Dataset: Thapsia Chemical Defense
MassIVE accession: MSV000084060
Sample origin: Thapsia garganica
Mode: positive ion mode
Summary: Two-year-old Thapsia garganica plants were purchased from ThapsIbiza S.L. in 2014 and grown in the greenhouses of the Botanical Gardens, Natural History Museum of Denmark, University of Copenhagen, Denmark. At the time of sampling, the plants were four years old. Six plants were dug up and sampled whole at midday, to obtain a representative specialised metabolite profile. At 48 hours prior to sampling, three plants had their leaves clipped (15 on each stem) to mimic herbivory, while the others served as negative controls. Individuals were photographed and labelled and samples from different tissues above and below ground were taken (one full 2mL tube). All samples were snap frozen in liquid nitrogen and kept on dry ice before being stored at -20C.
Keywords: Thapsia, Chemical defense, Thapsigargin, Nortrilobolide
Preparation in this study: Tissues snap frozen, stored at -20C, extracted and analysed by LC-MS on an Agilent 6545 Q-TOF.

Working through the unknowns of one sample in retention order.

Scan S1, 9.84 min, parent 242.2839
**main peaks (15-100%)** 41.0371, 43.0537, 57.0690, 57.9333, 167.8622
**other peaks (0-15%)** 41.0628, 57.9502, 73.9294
Ion formula C16H36N+; adduct and structure open. Likely class: Organonitrogen compounds. This scan alone may not settle the call.
Peak formulas, by exact mass: 43.0537 C3H7+; 57.0690 C4H9+

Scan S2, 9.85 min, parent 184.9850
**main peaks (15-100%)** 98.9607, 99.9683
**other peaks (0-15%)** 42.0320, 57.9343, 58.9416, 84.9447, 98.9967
Likely inorganic or metal-containing ion.

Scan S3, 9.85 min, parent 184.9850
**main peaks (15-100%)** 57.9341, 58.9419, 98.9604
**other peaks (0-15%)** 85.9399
Likely inorganic or metal-containing ion.

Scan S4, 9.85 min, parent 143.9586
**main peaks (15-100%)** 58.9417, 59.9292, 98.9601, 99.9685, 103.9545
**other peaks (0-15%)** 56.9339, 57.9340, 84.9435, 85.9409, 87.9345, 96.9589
Likely inorganic or metal-containing ion.

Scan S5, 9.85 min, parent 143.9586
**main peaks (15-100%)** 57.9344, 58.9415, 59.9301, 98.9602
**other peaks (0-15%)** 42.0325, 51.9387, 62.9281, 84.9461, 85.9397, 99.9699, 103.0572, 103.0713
Likely inorganic or metal-containing ion.

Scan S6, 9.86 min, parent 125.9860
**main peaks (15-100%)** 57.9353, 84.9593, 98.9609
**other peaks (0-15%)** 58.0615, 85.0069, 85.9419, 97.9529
Likely inorganic or metal-containing ion. This scan alone may not settle the call.

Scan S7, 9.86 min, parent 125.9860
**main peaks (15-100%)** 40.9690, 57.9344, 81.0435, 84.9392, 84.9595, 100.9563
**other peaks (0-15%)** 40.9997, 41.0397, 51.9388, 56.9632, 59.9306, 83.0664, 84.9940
Likely inorganic or metal-containing ion. This scan alone may not settle the call.

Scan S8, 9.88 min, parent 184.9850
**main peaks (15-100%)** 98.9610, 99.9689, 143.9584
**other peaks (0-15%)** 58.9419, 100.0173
Likely inorganic or metal-containing ion.

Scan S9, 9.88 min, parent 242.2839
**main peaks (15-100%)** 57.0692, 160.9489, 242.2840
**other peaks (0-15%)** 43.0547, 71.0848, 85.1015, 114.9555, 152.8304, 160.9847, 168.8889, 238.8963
Ion formula C16H36N+; adduct and structure open.

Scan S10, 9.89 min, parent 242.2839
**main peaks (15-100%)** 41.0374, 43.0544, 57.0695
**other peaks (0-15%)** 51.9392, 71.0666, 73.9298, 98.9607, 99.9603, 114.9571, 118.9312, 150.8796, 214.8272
Ion formula C16H36N+; adduct and structure open. Likely class: Organonitrogen compounds. This scan alone may not settle the call.
Peak formulas, by exact mass: 41.0374 C3H5+; 43.0544 C3H7+; 57.0695 C4H9+

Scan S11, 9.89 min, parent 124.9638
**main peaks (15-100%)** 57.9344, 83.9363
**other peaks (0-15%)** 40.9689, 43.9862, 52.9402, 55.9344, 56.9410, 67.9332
Likely inorganic or metal-containing ion.

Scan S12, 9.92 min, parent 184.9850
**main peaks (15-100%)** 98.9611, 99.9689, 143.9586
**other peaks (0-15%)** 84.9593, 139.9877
Likely inorganic or metal-containing ion.

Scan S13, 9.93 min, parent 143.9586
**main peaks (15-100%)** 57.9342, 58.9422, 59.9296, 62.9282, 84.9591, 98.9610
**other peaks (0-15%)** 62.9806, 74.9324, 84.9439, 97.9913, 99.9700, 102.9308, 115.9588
Likely inorganic or metal-containing ion.

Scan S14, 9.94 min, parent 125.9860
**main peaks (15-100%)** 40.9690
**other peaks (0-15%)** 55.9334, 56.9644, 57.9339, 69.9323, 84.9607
Likely inorganic or metal-containing ion.

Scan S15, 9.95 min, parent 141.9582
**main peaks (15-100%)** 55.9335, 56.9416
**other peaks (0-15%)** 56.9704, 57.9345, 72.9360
Likely inorganic or metal-containing ion.

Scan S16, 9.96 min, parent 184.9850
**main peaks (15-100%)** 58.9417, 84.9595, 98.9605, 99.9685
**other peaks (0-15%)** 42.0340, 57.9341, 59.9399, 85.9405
Likely inorganic or metal-containing ion.

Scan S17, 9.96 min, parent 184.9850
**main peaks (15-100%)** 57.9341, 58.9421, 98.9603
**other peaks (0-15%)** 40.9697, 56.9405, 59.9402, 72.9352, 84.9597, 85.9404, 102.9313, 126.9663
Likely inorganic or metal-containing ion.

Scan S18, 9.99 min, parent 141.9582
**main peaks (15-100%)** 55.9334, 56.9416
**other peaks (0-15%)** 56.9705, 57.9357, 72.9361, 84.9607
Likely inorganic or metal-containing ion.

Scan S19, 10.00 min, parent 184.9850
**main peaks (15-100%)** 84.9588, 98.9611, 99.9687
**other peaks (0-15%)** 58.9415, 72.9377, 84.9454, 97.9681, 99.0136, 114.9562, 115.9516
Likely inorganic or metal-containing ion.
